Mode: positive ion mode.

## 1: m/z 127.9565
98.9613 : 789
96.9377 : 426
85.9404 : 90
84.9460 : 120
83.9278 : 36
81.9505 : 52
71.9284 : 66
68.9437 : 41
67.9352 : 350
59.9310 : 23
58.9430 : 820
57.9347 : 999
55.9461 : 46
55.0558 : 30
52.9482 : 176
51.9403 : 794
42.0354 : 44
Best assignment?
Likely inorganic or metal-containing ion.

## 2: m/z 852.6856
852.6827 : 955 = C50H95NO7P+ (precursor)
184.0732 : 999 = C5H15NO4P+
Which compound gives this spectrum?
C50H95NO7P+; most likely C50H94NO7P as [M+H]+. No structure assigned. Likely class: Glycerophospholipids.

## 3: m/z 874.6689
874.6663 : 999 = C50H94NNaO7P+ (precursor)
839.6590 : 12
816.5959 : 25 = C47H86NaO7P+•
815.5879 : 168 = C47H85NaO7P+ loss of C3H9N
691.5952 : 14
603.4579 : 18
577.4464 : 19
575.4250 : 9
184.0736 : 17
131.0832 : 10
100.1110 : 15
86.0962 : 42 = C5H12N+
85.1013 : 12 = C6H13+
75.1000 : 15
74.0961 : 13 = C4H12N+
71.0857 : 23 = C5H11+
57.0709 : 18
46.0639 : 10
Which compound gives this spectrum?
Likely the lipid PC O-42:4 (C50H94NO7P, [M+Na]+).

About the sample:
Organism or sample type: Homo sapiens
Acquired on: 6545 Q-TOF LC/MS
This injection: dose: 30 uL injection
Study: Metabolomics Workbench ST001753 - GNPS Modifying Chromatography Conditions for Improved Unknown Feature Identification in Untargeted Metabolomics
Tags: GNPS
